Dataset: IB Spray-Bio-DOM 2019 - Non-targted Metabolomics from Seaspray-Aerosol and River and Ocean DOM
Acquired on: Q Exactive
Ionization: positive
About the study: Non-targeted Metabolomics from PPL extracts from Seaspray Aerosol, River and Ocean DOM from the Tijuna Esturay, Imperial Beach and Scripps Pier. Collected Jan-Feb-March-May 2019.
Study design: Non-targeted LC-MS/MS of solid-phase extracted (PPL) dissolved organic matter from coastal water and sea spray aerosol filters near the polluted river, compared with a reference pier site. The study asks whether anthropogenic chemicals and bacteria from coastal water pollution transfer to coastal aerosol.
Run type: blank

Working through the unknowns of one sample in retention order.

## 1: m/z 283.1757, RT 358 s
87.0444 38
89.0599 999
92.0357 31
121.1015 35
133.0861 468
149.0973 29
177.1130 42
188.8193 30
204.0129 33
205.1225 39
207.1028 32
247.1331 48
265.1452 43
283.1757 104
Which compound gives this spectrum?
Tentatively Hexaethylene glycol, OCCOCCOCCOCCOCCOCCO (C12H26O7, [M+H]+). Likely class: Organooxygen compounds. Estimated probability 0.70.
Candidates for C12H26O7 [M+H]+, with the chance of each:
  Hexaethylene glycol, OCCOCCOCCOCCOCCOCCO: 70%
  something else: 30%
Assigned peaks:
  89.0599 C4H9O2+
  133.0861 C6H13O3+
  177.1130 C8H17O4+
  283.1757 C12H27O7+ precursor

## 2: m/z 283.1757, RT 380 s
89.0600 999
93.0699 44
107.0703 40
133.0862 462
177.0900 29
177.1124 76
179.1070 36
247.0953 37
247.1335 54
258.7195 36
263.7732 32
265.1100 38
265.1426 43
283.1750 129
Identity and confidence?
Tentatively Hexaethylene glycol, OCCOCCOCCOCCOCCOCCO (C12H26O7, [M+H]+). Likely class: Organooxygen compounds. Estimated probability 0.69.
Candidates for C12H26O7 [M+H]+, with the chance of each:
  Hexaethylene glycol, OCCOCCOCCOCCOCCOCCO: 69%
  something else: 31%
Assigned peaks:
  89.0600 C4H9O2+
  93.0699 C7H9+
  107.0703 C4H11O3+
  133.0862 C6H13O3+
  177.1124 C8H17O4+
  283.1750 C12H27O7+ precursor

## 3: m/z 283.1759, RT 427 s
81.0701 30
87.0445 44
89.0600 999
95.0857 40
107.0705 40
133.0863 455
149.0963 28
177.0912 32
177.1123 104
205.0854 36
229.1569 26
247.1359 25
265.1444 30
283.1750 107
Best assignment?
Likely Hexaethylene glycol, OCCOCCOCCOCCOCCOCCO (C12H26O7, [M+H]+). Likely class: Organooxygen compounds. Estimated probability 0.70.
Candidates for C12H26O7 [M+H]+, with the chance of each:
  Hexaethylene glycol, OCCOCCOCCOCCOCCOCCO: 70%
  something else: 30%
Assigned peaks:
  87.0445 C4H7O2+
  89.0600 C4H9O2+ (piece *CCOCCO)
  95.0857 C7H11+
  133.0863 C6H13O3+ (piece *CCOCCOCCO)
  177.1123 C8H17O4+ (piece *CCOCCOCCOCCO)
  283.1750 C12H27O7+ precursor

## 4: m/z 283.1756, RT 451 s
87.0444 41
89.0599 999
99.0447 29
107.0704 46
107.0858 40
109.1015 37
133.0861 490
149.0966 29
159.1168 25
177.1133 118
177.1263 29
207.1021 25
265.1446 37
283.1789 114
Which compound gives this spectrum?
Tentatively Hexaethylene glycol, OCCOCCOCCOCCOCCOCCO (C12H26O7, [M+H]+). Likely class: Organooxygen compounds. Estimated probability 0.70.
Candidates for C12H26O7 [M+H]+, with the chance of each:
  Hexaethylene glycol, OCCOCCOCCOCCOCCOCCO: 70%
  something else: 30%
Assigned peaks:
  87.0444 C4H7O2+
  89.0599 C4H9O2+
  107.0704 C4H11O3+
  133.0861 C6H13O3+
  177.1133 C8H17O4+
  283.1789 C12H27O7+ precursor

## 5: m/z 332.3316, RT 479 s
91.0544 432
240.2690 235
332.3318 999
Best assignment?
Benzyl-dimethyl-tetradecylammonium, CCCCCCCCCCCCCC[N+](C)(C)Cc1ccccc1 or a close isomer (C23H42N, [M]+). Likely class: Benzene and substituted derivatives. Estimated probability 0.97.
Candidates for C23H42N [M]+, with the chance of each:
  Benzyl-dimethyl-tetradecylammonium, CCCCCCCCCCCCCC[N+](C)(C)Cc1ccccc1: 97%
  something else: 3%
Assigned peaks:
  91.0544 C7H7+
  240.2690 C16H34N+
  332.3318 C23H42N+ precursor

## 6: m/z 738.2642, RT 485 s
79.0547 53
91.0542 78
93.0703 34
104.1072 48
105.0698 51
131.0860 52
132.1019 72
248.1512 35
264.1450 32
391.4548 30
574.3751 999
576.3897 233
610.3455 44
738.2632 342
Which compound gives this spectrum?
Low-mass fragments fit 132.1019 C6H14NO2+, 131.0860 C10H11+, 105.0698 C8H9+, 91.0542 C7H7+, 79.0547 C6H7+.

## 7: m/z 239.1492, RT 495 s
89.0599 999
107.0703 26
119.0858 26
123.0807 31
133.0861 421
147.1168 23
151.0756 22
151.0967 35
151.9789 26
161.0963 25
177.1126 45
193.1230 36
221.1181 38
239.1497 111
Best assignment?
Likely pentaethylene glycol, OCCOCCOCCOCCOCCO or a close isomer (C10H22O6, [M+H]+). Likely class: Organooxygen compounds. Estimated probability 0.79.
Candidates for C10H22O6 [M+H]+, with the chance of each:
  pentaethylene glycol, OCCOCCOCCOCCOCCO: 43%
  something else: 57%
Assigned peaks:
  89.0599 C4H9O2+
  133.0861 C6H13O3+
  177.1126 C8H17O4+
  239.1497 C10H23O6+ precursor

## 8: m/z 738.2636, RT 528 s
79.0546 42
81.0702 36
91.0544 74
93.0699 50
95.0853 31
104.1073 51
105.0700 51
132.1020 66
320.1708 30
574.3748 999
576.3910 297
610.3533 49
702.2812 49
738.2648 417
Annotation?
Low-mass fragments fit 132.1020 C6H14NO2+, 105.0700 C8H9+, 104.1073 C5H14NO+, 93.0699 C7H9+, 91.0544 C7H7+.

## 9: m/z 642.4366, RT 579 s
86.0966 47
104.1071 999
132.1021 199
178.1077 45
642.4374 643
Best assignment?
Best ion formula, uncertain: C38H60NO7+. Estimated probability 0.70.
Candidates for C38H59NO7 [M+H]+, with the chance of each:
  CCC=CCC=CCC=CCC=CCC=CCC=CCC=CCC=CCCC(=O)OCC(O)COC(OCC[N+](C)(C)C)C(=O)[O-] (in silico): 14%
  something else: 86%
Assigned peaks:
  86.0966 C5H12N+
  104.1071 C5H14NO+
  132.1021 C6H14NO2+
  178.1077 C7H16NO4+
  642.4374 C38H60NO7+ precursor

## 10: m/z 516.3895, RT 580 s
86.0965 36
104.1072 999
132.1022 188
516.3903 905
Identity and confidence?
[M+H]+ of C28H53NO7; a weak lead is LDGCC 18:1, CCCCCCCCC=CCCCCCCCC(=O)OCC(O)COC(OCC[N+](C)(C)C)C(=O)[O-] or something close to it. Estimated probability 0.63.
Candidates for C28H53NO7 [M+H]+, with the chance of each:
  LDGCC 18:1, CCCCCCCCC=CCCCCCCCC(=O)OCC(O)COC(OCC[N+](C)(C)C)C(=O)[O-]: 63%
  something else: 37%
Assigned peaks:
  104.1072 C5H14NO+
  132.1022 C6H14NO2+
  516.3903 C28H54NO7+ precursor

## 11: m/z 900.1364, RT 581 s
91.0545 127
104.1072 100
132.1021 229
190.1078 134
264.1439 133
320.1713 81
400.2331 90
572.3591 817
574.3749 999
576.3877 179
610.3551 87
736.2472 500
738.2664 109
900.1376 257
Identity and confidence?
Low-mass fragments fit 132.1021 C6H14NO2+, 104.1072 C5H14NO+, 91.0545 C7H7+.

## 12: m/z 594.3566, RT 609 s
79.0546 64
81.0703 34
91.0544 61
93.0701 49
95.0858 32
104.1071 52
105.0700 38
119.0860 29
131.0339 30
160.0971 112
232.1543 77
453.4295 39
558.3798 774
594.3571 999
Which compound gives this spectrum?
Neutral losses: HCl to 558.3798. Low-mass fragments fit 160.0971 C7H14NO3+, 104.1071 C5H14NO+, 93.0701 C7H9+, 91.0544 C7H7+, 79.0546 C6H7+.

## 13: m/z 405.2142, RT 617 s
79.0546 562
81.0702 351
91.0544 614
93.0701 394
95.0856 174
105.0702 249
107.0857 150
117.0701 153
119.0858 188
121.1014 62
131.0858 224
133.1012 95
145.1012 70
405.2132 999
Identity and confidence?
Best ion formula, uncertain: C20H29N4O5+. This spectrum alone may not be enough to confirm it. Estimated probability 0.65.
Assigned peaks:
  79.0546 C6H7+
  81.0702 C6H9+
  91.0544 C7H7+
  93.0701 C7H9+
  95.0856 C7H11+
  105.0702 C8H9+
  107.0857 C8H11+
  117.0701 C9H9+
  119.0858 C9H11+
  121.1014 C9H13+
  131.0858 C10H11+
  133.1012 C10H13+
  145.1012 C11H13+
  405.2132 C20H29N4O5+ precursor

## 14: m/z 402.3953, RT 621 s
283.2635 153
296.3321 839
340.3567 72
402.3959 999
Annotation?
Best ion formula, uncertain: C24H52NO3+. Estimated probability 0.78.
Assigned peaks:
  296.3321 C20H42N+
  402.3959 C24H52NO3+ precursor

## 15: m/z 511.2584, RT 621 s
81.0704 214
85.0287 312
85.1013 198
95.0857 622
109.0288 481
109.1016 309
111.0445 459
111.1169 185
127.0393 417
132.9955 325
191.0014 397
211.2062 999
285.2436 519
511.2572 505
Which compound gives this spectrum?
Probably SQMG 14:0, C23H44O11S, as [M+H-H2O]+. Estimated probability 0.75.
Assigned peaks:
  81.0704 C6H9+
  85.0287 C4H5O2+
  85.1013 C6H13+
  95.0857 C7H11+
  109.0288 C6H5O2+
  109.1016 C8H13+
  111.0445 C6H7O2+
  111.1169 C8H15+
  127.0393 C6H7O3+
  132.9955 C4H5O3S+
  191.0014 C6H7O5S+
  211.2062 C14H27O+
  285.2436 C17H33O3+
  511.2572 C23H43O10S+ precursor

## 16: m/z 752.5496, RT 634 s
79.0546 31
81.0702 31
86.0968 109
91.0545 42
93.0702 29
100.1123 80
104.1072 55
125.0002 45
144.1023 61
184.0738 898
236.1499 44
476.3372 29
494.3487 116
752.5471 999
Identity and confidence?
Low-mass fragments fit 144.1023 C7H14NO2+, 104.1072 C5H14NO+, 100.1123 C6H14N+, 86.0968 C5H12N+. Ranked ion formulas (unconfirmed): C46H74NO7+ (93% of fragment height).

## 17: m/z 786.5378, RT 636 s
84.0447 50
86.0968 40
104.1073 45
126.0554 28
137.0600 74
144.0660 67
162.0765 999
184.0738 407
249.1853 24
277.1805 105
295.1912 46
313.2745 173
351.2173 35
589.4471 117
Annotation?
Low-mass fragments fit 162.0765 C6H12NO4+, 144.0660 C6H10NO3+, 137.0600 C8H9O2+.

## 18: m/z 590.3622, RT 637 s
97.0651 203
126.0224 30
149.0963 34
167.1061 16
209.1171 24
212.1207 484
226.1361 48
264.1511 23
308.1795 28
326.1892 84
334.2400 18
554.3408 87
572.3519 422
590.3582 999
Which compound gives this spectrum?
Neutral losses: H2O to 572.3519, 2 H2O to 554.3408. Low-mass fragments fit 149.0963 C10H13O+, 97.0651 C6H9O+.

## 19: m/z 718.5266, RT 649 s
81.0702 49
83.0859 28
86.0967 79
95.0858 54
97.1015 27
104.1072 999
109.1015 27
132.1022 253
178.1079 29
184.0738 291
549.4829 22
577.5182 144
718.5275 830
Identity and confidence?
Best ion formula, uncertain: C42H72NO8+.
Assigned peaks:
  81.0702 C6H9+
  86.0967 C5H12N+
  95.0858 C7H11+
  104.1072 C5H14NO+
  132.1022 C6H14NO2+
  184.0738 C9H12O4+•
  718.5275 C42H72NO8+ precursor

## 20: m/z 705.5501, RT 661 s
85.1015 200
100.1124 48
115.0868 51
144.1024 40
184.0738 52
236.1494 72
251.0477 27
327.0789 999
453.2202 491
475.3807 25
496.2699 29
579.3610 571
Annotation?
Low-mass fragments fit 115.0868 C5H11N2O+, 85.1015 C6H13+.

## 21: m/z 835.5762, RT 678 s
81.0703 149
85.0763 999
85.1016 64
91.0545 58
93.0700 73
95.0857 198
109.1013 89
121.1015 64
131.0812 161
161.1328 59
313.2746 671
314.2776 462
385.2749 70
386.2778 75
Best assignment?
Low-mass fragments fit 161.1328 C12H17+, 121.1015 C9H13+, 109.1013 C8H13+, 95.0857 C7H11+, 93.0700 C7H9+, 91.0545 C7H7+, 85.1016 C6H13+, 85.0763 C4H9N2+, 81.0703 C6H9+.

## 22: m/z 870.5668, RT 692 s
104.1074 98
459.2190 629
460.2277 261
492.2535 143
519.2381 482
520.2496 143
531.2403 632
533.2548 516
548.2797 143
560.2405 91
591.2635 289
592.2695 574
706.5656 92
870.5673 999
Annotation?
Low-mass fragments fit 104.1074 C5H14NO+. Often a marker: 104.1074 (choline); isomers are possible.

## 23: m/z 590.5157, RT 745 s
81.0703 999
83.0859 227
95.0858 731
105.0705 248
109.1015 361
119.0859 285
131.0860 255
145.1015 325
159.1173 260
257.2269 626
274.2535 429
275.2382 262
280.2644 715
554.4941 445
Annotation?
A weak lead: Cer 37:4;O3, C37H67NO4, [M+H]+. Estimated probability 0.90.
Assigned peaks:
  81.0703 C6H9+
  83.0859 C6H11+
  95.0858 C7H11+
  105.0705 C8H9+
  109.1015 C8H13+
  119.0859 C9H11+
  131.0860 C10H11+
  145.1015 C11H13+
  159.1173 C12H15+
  257.2269 C19H29+
  274.2535 C19H32N+
  275.2382 C19H31O+
  280.2644 C18H34NO+
  554.4941 C37H64NO2+

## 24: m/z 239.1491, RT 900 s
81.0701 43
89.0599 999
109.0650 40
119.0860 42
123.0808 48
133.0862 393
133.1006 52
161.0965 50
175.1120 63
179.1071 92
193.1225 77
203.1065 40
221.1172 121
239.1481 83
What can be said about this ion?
Likely pentaethylene glycol, OCCOCCOCCOCCOCCO or a close isomer (C10H22O6, [M+H]+). Likely class: Organooxygen compounds. Estimated probability 0.74.
Candidates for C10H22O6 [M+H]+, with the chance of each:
  pentaethylene glycol, OCCOCCOCCOCCOCCO: 41%
  something else: 59%
Assigned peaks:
  81.0701 C6H9+
  89.0599 C4H9O2+
  109.0650 C7H9O+
  119.0860 C9H11+
  123.0808 C8H11O+
  133.0862 C6H13O3+
  239.1481 C10H23O6+ precursor
